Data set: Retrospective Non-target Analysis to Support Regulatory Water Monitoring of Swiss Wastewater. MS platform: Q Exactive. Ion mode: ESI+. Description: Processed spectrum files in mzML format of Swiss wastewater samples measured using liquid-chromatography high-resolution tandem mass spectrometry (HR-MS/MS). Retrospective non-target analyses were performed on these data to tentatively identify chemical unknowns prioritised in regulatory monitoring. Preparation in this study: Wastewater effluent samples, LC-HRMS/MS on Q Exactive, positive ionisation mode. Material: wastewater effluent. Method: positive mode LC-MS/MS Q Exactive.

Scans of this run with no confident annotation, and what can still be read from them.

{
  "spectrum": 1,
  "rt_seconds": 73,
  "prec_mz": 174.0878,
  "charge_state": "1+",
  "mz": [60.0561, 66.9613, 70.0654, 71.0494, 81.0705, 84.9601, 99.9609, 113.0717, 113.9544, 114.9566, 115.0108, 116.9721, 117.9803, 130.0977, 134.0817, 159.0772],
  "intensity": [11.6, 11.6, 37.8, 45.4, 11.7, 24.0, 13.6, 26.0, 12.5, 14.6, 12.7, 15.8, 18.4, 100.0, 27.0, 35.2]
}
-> Ion formula probably C6H12N3O3+.
Assigned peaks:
m/z 70.0654 C4H8N+
m/z 71.0494 C4H7O+
m/z 113.0717 C5H9N2O+ (CH3NO2 lost)
m/z 130.0977 C5H12N3O+ (CO2 lost)
m/z 134.0817 C5H12NO3+ (CN2 lost)
Chance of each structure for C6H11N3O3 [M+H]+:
2-oxoarginine, N=C(N)NCCCC(=O)C(=O)O 33%
other 67%

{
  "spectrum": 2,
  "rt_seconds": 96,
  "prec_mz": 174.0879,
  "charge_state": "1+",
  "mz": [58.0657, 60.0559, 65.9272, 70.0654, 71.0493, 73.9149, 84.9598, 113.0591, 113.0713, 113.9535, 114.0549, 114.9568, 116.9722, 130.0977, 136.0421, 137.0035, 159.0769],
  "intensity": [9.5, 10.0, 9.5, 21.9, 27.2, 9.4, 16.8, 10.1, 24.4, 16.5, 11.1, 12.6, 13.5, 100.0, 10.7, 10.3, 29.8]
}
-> Ion formula probably C6H12N3O3+.
Assigned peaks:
m/z 58.0657 C3H8N+
m/z 70.0654 C4H8N+
m/z 71.0493 C4H7O+
m/z 113.0713 C5H9N2O+ (CH3NO2 lost)
m/z 114.0549 C5H8NO2+ (CH4N2O lost)
m/z 130.0977 C5H12N3O+ (CO2 lost)
Chance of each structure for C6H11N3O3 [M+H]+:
2-oxoarginine, N=C(N)NCCCC(=O)C(=O)O 33%
other 67%

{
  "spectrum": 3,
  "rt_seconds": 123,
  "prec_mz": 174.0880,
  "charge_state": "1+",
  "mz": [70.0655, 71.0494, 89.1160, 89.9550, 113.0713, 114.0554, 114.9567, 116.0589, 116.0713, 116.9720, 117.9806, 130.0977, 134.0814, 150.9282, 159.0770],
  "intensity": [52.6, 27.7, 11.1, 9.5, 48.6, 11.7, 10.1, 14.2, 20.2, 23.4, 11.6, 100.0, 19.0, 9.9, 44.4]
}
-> Ion formula probably C6H12N3O3+.
Assigned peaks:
m/z 70.0655 C4H8N+
m/z 71.0494 C4H7O+
m/z 113.0713 C5H9N2O+ (CH3NO2 lost)
m/z 114.0554 C5H8NO2+ (CH4N2O lost)
m/z 116.0713 C5H10NO2+ (CH2N2O lost)
m/z 130.0977 C5H12N3O+ (CO2 lost)
m/z 134.0814 C5H12NO3+ (CN2 lost)
Chance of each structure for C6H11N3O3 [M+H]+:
2-oxoarginine, N=C(N)NCCCC(=O)C(=O)O 33%
other 67%

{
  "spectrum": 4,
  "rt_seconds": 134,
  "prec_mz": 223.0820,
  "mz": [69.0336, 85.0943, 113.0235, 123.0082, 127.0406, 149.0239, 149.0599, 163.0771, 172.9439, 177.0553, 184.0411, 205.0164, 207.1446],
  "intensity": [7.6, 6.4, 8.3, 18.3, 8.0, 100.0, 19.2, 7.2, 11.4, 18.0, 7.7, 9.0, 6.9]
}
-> Low-mass fragments fit 69.0336 C4H5O+. No confident formula. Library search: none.

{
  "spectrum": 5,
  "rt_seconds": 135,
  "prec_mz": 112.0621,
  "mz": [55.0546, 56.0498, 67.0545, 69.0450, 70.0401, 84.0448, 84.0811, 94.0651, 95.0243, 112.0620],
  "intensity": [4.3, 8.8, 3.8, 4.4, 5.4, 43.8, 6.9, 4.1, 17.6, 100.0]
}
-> The ion is C3H6N5+.

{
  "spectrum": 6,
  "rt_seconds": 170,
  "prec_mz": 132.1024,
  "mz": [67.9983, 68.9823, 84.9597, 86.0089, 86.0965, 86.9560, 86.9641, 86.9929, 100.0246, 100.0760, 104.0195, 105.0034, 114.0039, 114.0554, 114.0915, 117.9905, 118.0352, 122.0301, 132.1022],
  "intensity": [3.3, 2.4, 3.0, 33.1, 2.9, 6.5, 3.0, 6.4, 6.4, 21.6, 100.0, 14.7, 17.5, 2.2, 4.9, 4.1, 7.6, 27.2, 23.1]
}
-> C6H14NO2+; most likely C6H13NO2 as [M+H]+. No structure assigned. Much of the strong signal is not assigned to this ion.

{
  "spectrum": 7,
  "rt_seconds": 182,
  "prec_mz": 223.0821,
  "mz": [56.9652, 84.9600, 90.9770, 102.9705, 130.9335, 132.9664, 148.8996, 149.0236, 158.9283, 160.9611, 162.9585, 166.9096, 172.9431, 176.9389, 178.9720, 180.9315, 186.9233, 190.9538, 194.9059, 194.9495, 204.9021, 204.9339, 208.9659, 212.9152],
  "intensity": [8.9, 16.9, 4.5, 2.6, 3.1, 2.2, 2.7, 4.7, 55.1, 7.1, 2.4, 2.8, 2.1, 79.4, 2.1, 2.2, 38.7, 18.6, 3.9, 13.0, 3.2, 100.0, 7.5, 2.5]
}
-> Likely inorganic or metal-containing ion.

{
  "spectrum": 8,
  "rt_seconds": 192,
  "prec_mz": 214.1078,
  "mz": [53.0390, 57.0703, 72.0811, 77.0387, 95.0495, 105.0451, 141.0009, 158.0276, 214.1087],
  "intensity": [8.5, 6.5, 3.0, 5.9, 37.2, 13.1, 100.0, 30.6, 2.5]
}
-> Ion formula probably C10H16NO4+. This spectrum alone may not be enough to confirm it. Much of the strong signal is not assigned to this ion.

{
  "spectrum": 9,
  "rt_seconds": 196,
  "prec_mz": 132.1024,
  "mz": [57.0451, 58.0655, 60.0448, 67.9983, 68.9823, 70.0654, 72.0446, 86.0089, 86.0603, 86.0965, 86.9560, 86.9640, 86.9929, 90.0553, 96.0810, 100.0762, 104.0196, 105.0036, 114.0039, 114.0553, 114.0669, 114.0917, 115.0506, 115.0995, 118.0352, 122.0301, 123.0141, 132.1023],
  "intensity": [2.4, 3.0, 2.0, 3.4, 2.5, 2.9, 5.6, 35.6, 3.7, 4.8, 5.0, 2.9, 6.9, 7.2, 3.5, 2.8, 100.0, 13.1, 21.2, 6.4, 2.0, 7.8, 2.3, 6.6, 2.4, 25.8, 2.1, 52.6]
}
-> The ion is C6H14NO2+. Much of the strong signal is not assigned to this ion.

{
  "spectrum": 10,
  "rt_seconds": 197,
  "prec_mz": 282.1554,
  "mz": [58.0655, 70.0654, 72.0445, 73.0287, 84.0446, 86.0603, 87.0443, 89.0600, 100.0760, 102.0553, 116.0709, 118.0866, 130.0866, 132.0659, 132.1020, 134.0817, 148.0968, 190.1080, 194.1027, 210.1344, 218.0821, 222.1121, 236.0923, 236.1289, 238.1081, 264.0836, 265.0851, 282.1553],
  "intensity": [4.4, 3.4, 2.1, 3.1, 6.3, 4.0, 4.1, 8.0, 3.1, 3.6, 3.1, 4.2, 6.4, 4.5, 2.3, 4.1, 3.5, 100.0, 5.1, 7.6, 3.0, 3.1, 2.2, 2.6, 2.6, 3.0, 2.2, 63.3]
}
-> Ion formula probably C11H24NO7+.
Assigned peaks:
m/z 58.0655 C3H8N+
m/z 84.0446 C4H6NO+
m/z 86.0603 C4H8NO+
m/z 87.0443 C4H7O2+
m/z 89.0600 C4H9O2+
m/z 118.0866 C5H12NO2+
m/z 130.0866 C6H12NO2+
m/z 132.0659 C5H10NO3+
m/z 134.0817 C5H12NO3+
m/z 190.1080 C8H16NO4+ (C3H8O3 lost)
m/z 194.1027 C7H16NO5+ (C4H8O2 lost)
m/z 210.1344 C8H20NO5+ (C3H4O2 lost)
m/z 282.1553 C11H24NO7+ (precursor)

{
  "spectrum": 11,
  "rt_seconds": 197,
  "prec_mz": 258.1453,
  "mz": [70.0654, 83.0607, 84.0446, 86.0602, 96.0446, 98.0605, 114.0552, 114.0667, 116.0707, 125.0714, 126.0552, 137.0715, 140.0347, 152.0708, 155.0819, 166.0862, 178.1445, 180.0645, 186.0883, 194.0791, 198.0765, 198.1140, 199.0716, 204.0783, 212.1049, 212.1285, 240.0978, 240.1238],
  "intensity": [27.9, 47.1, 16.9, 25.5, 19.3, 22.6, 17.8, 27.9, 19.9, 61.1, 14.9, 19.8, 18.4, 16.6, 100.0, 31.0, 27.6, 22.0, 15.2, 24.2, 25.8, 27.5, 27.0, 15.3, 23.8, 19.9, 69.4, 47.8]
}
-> Likely inorganic or metal-containing ion. This scan alone may not settle the call.

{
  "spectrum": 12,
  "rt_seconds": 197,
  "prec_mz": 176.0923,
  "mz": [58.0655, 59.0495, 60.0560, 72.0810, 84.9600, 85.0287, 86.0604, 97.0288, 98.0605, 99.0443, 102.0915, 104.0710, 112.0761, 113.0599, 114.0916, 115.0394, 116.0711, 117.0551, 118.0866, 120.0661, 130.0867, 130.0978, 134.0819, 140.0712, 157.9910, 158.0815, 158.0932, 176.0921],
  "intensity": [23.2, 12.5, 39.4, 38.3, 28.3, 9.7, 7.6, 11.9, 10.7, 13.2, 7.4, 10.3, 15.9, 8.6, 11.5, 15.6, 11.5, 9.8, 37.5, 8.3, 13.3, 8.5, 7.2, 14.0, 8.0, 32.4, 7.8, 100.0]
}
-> C7H14NO4+; most likely C7H13NO4 as [M+H]+. No structure assigned.
Assigned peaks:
m/z 58.0655 C3H8N+
m/z 59.0495 C3H7O+
m/z 72.0810 C4H10N+
m/z 85.0287 C4H5O2+ (C3H9NO2 lost)
m/z 86.0604 C4H8NO+ (C3H6O3 lost)
m/z 97.0288 C5H5O2+ (C2H9NO2 lost)
m/z 98.0605 C5H8NO+ (C2H6O3 lost)
m/z 99.0443 C5H7O2+ (C2H7NO2 lost)
m/z 102.0915 C5H12NO+ (C2H2O3 lost)
m/z 104.0710 C4H10NO2+ (C3H4O2 lost)
m/z 112.0761 C6H10NO+ (CH2O2 + H2O lost)
m/z 113.0599 C6H9O2+ (CH5NO2 lost)
m/z 114.0916 C6H12NO+ (CH2O3 lost)
m/z 115.0394 C5H7O3+ (C2H7NO lost)
m/z 116.0711 C5H10NO2+ (C2H4O2 lost)
m/z 117.0551 C5H9O3+ (C2H5NO lost)
m/z 118.0866 C5H12NO2+ (C2H2O2 lost)
m/z 120.0661 C4H10NO3+ (C3H4O lost)
m/z 130.0867 C6H12NO2+ (CH2O2 lost)
m/z 134.0819 C5H12NO3+ (C2H2O lost)
m/z 140.0712 C7H10NO2+ (2 H2O lost)
m/z 158.0815 C7H12NO3+ (H2O lost)
m/z 176.0921 C7H14NO4+ (precursor)

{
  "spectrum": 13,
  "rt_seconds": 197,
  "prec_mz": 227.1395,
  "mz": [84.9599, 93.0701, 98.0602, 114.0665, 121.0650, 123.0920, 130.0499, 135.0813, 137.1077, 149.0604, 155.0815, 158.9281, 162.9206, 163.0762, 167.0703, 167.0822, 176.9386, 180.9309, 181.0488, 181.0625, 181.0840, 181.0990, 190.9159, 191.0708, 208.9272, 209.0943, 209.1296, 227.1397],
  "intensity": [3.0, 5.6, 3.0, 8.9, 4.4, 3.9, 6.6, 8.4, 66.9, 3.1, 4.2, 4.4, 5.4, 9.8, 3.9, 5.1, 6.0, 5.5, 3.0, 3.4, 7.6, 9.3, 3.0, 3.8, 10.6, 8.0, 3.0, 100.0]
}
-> Ion formula probably C11H19N2O3+. This ion alone may not settle the call.
Assigned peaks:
m/z 93.0701 C7H9+
m/z 98.0602 C5H8NO+
m/z 121.0650 C8H9O+
m/z 123.0920 C7H11N2+
m/z 130.0499 C5H8NO3+ (C6H11N lost)
m/z 135.0813 C9H11O+ (C2H8N2O2 lost)
m/z 137.1077 C8H13N2+ (C3H6O3 lost)
m/z 149.0604 C9H9O2+ (C2H10N2O lost)
m/z 155.0815 C7H11N2O2+ (C4H8O lost)
m/z 163.0762 C10H11O2+ (CH8N2O lost)
m/z 167.0703 C9H11O3+ (C2H8N2 lost)
m/z 167.0822 C8H11N2O2+ (C3H8O lost)
m/z 209.1296 C11H17N2O2+ (H2O lost)
m/z 227.1397 C11H19N2O3+ (precursor)

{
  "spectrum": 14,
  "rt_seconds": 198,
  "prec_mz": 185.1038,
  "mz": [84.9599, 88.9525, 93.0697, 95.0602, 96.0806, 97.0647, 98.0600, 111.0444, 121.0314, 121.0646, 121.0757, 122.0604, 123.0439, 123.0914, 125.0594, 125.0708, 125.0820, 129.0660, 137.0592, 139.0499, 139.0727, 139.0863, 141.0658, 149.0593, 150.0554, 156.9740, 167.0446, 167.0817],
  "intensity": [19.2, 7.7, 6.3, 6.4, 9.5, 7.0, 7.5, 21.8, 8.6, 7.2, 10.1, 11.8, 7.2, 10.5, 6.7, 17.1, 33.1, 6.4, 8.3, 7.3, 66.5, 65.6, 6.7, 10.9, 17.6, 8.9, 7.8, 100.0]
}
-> Ion formula probably C7H13N4O2+.

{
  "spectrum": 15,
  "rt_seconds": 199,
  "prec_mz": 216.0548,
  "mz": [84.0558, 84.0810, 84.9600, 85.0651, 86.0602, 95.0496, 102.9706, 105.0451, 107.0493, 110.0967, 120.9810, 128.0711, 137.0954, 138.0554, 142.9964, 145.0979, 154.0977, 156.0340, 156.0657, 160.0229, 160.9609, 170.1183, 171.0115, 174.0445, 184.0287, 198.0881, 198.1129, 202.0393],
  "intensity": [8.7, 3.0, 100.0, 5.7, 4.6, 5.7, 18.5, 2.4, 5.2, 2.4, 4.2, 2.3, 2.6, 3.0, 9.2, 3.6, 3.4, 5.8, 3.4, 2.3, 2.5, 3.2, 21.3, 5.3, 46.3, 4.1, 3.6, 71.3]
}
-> Probably not a sample metabolite as such: calcium adduct ion, CaC7H14NO4+.

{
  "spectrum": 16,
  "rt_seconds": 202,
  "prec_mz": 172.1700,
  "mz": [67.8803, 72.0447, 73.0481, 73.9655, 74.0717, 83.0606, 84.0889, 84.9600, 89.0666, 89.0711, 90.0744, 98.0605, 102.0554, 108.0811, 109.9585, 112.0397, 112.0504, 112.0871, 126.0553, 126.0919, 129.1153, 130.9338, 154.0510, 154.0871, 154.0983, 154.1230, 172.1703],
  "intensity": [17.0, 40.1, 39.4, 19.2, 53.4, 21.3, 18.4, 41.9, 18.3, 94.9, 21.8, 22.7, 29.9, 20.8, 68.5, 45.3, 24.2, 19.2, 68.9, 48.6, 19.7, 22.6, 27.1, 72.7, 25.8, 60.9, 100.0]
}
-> Ion formula probably C10H22NO+.

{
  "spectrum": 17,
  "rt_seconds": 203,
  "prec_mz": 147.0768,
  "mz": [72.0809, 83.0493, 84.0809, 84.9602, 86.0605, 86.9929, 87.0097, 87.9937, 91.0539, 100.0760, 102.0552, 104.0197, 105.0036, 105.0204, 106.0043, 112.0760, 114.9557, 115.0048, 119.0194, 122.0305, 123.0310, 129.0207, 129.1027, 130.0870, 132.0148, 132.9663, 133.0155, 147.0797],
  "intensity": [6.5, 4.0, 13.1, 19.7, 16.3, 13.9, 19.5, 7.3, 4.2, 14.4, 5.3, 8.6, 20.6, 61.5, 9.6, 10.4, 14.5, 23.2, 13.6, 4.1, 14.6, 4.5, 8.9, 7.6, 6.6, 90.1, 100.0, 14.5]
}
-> The ion is C5H11N2O3+. This scan alone may not settle the call. Much of the strong signal is not assigned to this ion.

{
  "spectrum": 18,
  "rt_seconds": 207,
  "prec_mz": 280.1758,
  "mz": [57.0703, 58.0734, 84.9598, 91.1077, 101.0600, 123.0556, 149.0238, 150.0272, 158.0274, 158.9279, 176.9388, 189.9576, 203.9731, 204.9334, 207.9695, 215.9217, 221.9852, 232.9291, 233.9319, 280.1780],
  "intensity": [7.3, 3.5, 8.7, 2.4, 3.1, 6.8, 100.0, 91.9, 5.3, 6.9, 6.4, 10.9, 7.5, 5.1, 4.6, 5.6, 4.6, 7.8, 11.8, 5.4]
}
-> Low-mass fragments fit 123.0556 C6H7N2O+, 57.0703 C4H9+. No confident formula. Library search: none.

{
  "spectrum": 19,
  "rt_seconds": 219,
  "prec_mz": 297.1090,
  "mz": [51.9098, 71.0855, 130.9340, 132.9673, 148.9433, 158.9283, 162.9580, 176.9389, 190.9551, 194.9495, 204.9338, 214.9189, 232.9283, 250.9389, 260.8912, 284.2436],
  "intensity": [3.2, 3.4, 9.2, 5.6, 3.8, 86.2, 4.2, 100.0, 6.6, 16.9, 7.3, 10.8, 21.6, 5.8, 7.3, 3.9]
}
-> Likely inorganic or metal-containing ion.
